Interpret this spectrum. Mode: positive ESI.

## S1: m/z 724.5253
266.233 → 2; 361.265 → 30; 364.223 → 100 <C17H35NO5P+>; 390.261 → 4; 484.277 → 2; 583.531 → 3; 706.521 → 14
Which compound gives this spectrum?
Tentative composition C41H75NO7P+. Likely class: Glycerophospholipids. Estimated probability 0.79. RT 55.1 min.

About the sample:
Sample origin: Homo sapiens
Instrument: LTQ Orbitrap Velos
Study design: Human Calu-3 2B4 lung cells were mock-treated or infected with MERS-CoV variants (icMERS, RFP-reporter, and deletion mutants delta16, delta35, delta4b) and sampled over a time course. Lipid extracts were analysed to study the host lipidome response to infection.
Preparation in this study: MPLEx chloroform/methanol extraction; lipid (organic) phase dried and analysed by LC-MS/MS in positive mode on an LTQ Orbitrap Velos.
Sample: time: 3 hours; method: lipidomics, positive mode; treatment: MERS-CoV delta35 mutant infection; material: Calu-3 2B4 cells
Project: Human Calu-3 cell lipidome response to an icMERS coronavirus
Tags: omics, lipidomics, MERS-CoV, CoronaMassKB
